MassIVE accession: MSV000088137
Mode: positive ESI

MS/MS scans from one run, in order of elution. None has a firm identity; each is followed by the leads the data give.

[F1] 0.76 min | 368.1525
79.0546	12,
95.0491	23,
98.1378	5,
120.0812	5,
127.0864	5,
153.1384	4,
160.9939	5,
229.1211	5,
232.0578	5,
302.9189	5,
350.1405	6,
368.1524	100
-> Low-mass fragments fit 153.1384 C9H17N2+, 127.0864 C6H11N2O+, 120.0812 C8H10N+, 95.0491 C6H7O+, 79.0546 C6H7+. Often a marker: 120.0812 (phenylalanine immonium); isomers are possible.

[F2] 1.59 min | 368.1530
74.9851	8,
77.0511	6,
95.0492	61 [C6H7O+],
183.1173	8 [C14H15+],
201.1279	10 [C14H17O+],
229.1224	21 [C15H17O2+],
247.1331	27 [C15H19O3+],
265.9131	7,
281.1134	7,
291.1132	7,
331.7252	6,
368.1526	100 [precursor]
-> Best ion formula, uncertain: C18H26NO5S+. Estimated probability 0.68.

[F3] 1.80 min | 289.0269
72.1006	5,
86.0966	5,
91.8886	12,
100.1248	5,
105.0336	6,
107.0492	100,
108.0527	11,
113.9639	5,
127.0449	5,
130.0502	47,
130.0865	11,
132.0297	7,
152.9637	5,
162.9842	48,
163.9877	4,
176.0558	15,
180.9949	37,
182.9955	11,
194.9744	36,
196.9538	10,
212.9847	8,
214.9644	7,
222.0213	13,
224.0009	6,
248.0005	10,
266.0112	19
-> Low-mass fragments fit 107.0492 C7H7O+, 86.0966 C5H12N+.

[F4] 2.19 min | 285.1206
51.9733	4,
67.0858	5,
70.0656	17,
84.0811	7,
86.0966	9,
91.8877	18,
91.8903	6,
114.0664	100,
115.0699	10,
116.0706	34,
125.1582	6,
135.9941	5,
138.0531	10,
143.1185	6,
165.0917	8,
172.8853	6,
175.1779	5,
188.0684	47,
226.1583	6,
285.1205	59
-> Best ion formula, uncertain: C14H18N2NaO3+. This scan alone may not settle the call.

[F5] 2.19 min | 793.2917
50.8949	3,
70.0684	4,
88.8954	4,
98.0809	3,
103.1360	3,
105.0286	3,
203.0706	13 [C12H11O3+],
206.8514	4,
215.0702	5 [C13H11O3+],
233.0809	24 [C13H13O4+],
243.1017	4,
257.0809	5 [C15H13O4+],
263.0911	5 [C14H15O5+],
271.0966	5 [C16H15O4+],
277.1071	19 [C15H17O5+],
287.0909	16 [C16H15O5+],
298.9000	4,
299.0917	8 [C17H15O5+],
301.1066	5 [C17H17O5+],
317.1017	12 [C17H17O6+],
335.1123	7 [C17H19O7+],
361.1278	6 [C19H21O7+],
379.1390	9 [C19H23O8+],
397.1488	100 [C19H25O9+],
398.1526	21,
523.3563	4,
585.8013	4,
648.8172	4,
654.7744	4,
667.9965	5
-> Best ion formula, uncertain: C38H49O18+. Estimated probability 0.75.

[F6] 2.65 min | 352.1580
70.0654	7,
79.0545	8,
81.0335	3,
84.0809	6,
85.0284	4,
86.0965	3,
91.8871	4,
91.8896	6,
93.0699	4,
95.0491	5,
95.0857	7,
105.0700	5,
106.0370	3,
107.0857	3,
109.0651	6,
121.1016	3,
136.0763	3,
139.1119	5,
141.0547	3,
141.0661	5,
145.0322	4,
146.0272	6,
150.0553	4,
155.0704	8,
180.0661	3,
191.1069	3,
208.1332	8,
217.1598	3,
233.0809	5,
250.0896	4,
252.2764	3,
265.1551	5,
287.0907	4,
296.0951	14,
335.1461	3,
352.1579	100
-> Losses from the precursor: C4H8 to 296.0951. Candidate ion formulas, none certain: C18H26NO4S+ 0.58. Top candidate: [M+H]+ of C18H25NO4S. If C18H26NO4S+: peaks explained: 296.0951 C14H18NO4S+, 250.0896 C13H16NO2S+, 233.0809 C13H13O4+, 217.1598 C15H21O+, 208.1332 C12H18NO2+, 191.1069 C12H15O2+, 180.0661 C9H10NO3+, 155.0704 C8H11O3+, 150.0553 C8H8NO2+, 146.0272 C5H8NO2S+, 145.0322 C6H9O2S+, 141.0547 C7H9O3+, 139.1119 C9H15O+, 136.0763 C8H10NO+, 121.1016 C9H13+, 109.0651 C7H9O+, 107.0857 C8H11+, 105.0700 C8H9+, 95.0857 C7H11+, 95.0491 C6H7O+, 93.0699 C7H9+, 86.0965 C5H12N+, 85.0284 C4H5O2+, 84.0809 C5H10N+, 81.0335 C5H5O+, 79.0545 C6H7+, 70.0654 C4H8N+.

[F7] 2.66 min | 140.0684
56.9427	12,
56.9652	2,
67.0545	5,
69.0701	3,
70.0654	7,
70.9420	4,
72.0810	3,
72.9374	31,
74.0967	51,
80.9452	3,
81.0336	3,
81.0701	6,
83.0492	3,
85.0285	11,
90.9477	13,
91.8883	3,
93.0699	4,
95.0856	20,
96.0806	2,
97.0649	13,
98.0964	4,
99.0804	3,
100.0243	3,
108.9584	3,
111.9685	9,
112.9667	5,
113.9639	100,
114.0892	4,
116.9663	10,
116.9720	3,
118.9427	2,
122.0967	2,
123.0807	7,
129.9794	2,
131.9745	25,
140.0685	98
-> Best ion formula, uncertain: C5H11NNaO2+. The call may need more than this one scan. Much of the strong signal is not assigned to this ion.

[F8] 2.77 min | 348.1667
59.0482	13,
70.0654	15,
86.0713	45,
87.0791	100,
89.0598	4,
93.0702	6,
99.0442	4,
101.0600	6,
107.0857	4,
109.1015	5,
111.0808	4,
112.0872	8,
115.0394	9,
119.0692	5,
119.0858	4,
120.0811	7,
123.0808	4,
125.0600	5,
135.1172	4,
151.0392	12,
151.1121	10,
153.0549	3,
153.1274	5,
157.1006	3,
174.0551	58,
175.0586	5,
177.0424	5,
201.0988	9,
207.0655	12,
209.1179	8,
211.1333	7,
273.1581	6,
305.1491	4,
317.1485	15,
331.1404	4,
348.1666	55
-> Candidate ion formulas, none certain: C16H22N5O4+ 0.89. Top candidate: [M+H]+ of C16H21N5O4. If C16H22N5O4+: fragment formulas: 331.1404 C16H19N4O4+, 211.1333 C12H19O3+, 209.1179 C12H17O3+, 207.0655 C11H11O4+, 201.0988 C7H13N4O3+, 174.0551 C10H8NO2+, 153.1274 C10H17O+, 151.1121 C10H15O+, 151.0392 C8H7O3+, 135.1172 C10H15+, 125.0600 C7H9O2+, 120.0811 C8H10N+, 115.0394 C5H7O3+, 112.0872 C5H10N3+, 111.0808 C7H11O+, 109.1015 C8H13+, 101.0600 C5H9O2+, 99.0442 C5H7O2+, 93.0702 C7H9+, 86.0713 C3H8N3+, 70.0654 C4H8N+.

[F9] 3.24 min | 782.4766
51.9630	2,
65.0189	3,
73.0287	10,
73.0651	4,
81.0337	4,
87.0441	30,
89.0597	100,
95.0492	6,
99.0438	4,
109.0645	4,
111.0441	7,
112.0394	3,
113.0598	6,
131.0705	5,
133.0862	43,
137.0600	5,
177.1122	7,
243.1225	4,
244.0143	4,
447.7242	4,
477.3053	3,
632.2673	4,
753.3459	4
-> Low-mass fragments fit 133.0862 C6H13O3+, 113.0598 C6H9O2+, 111.0441 C6H7O2+, 95.0492 C6H7O+, 89.0597 C4H9O2+, 87.0441 C4H7O2+, 73.0287 C3H5O2+. Often a marker: 133.0862 (polyethylene glycol unit), 89.0597 (polyethylene glycol unit); isomers are possible.

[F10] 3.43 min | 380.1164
51.9622	5,
59.0496	18 [C3H7O+],
67.0545	8 [C5H7+],
69.0339	7 [C4H5O+],
82.0734	7,
85.0648	7 [C5H9O+],
87.9073	6,
93.0699	8 [C7H9+],
105.0701	16 [C8H9+],
109.1013	8 [C8H13+],
111.0441	70 [C6H7O2+],
119.0855	7 [C9H11+],
123.0418	20,
131.0495	44 [C9H7O+],
132.0526	9,
143.0858	7 [C11H11+],
146.0275	15 [C5H8NO2S+],
149.0600	100 [C9H9O2+],
150.0631	11,
171.0802	14 [C12H11O+],
211.2665	8,
334.1096	8,
380.1167	64 [precursor]
-> Best ion formula, uncertain: C18H22NO6S+. Estimated probability 0.76.

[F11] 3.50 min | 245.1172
55.0547	4 [C4H7+],
69.0702	7 [C5H9+],
81.0700	6 [C6H9+],
86.0965	5,
95.0856	8 [C7H11+],
99.0439	5 [C5H7O2+],
99.0805	5 [C6H11O+],
105.0700	11 [C8H9+],
107.0856	5 [C8H11+],
109.0649	14 [C7H9O+],
109.1011	4 [C8H13+],
111.0805	4,
121.1013	5 [C9H13+],
123.0806	7 [C8H11O+],
124.0872	100,
125.0964	4 [C8H13O+],
131.0857	11 [C10H11+],
133.1013	5 [C10H13+],
135.0808	5 [C9H11O+],
143.0857	11 [C11H11+],
147.1171	6 [C11H15+],
149.0598	35 [C9H9O2+],
169.0649	7 [C12H9O+],
169.0859	16 [C9H13O3+],
171.0804	21 [C12H11O+],
171.1169	4 [C13H15+],
173.0968	4 [C12H13O+],
173.1324	4 [C13H17+],
175.0753	7 [C11H11O2+],
193.1231	4,
199.1121	8 [C14H15O+],
200.1650	6,
201.1279	4 [C14H17O+],
211.1331	6,
227.1065	6 [C15H15O2+],
245.1169	39 [precursor]
-> Composition C15H17O3+; not identified further. Estimated probability 0.98.
Candidates for C15H18O4 [M+H-H2O]+, with the chance of each: Austricine, CC1=CC(=O)C2=C(C)CC(O)C3C(C)C(=O)OC3C12, p=0.10 | none of these, p=0.90

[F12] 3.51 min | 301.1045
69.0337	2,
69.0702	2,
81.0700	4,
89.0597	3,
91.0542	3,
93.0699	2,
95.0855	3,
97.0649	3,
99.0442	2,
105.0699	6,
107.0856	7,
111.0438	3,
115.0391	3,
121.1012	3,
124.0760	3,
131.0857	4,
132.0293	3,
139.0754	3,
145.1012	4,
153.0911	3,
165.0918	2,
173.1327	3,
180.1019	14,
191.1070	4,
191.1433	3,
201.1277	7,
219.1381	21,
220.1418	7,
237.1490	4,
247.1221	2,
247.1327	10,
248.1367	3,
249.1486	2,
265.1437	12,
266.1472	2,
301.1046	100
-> Composition C15H18NaO5+; not identified further. Another ion of the same compound would help confirm this.

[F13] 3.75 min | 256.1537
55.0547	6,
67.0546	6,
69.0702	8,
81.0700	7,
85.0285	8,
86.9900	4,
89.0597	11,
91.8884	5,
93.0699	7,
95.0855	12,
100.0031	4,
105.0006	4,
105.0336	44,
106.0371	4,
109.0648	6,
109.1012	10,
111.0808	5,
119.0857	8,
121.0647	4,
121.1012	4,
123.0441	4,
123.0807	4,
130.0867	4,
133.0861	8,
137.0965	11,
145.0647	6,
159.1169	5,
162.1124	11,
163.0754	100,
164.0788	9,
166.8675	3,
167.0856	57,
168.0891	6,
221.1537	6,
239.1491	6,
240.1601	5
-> Candidate ion formulas, none certain: C13H22NO4+ 0.56. If C13H22NO4+: assigned ions: 167.0856 C13H11+, 163.0754 C10H11O2+, 162.1124 C7H16NO3+, 159.1169 C12H15+, 145.0647 C10H9O+, 137.0965 C9H13O+, 133.0861 C6H13O3+, 123.0807 C8H11O+, 119.0857 C9H11+, 111.0808 C7H11O+, 109.1012 C8H13+, 109.0648 C7H9O+, 105.0336 C7H5O+, 95.0855 C7H11+, 93.0699 C7H9+, 89.0597 C4H9O2+, 85.0285 C4H5O2+, 81.0700 C6H9+, 69.0702 C5H9+, 67.0546 C5H7+, 55.0547 C4H7+.

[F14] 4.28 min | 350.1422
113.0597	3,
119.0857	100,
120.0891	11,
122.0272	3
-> Low-mass fragments fit 119.0857 C9H11+. Candidate ion formulas, none certain: C18H24NO4S+ 0.58. Top candidate: [M+H]+ of C18H23NO4S.

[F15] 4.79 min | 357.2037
69.0701	3 [C5H9+],
81.0701	7 [C6H9+],
83.0857	4 [C6H11+],
90.9766	6,
91.0542	4 [C7H7+],
91.8872	7,
91.8899	8,
93.0698	6 [C7H9+],
95.0855	7 [C7H11+],
97.0647	5 [C6H9O+],
101.0603	3 [C5H9O2+],
107.0855	6 [C8H11+],
109.1012	5 [C8H13+],
113.0598	6 [C6H9O2+],
119.0858	4 [C9H11+],
123.0807	5 [C8H11O+],
125.0961	4 [C8H13O+],
133.1015	5 [C10H13+],
137.0967	4 [C9H13O+],
147.1169	4 [C11H15+],
159.1172	3 [C12H15+],
163.0756	4 [C10H11O2+],
220.9349	5,
277.2163	4 [C18H29O2+],
292.0250	4,
292.3207	3,
308.3554	3,
339.1908	5,
357.2034	100 [precursor]
-> C20H30NaO4+; most likely C20H30O4 as [M+Na]+. No structure assigned. Estimated probability 0.84.
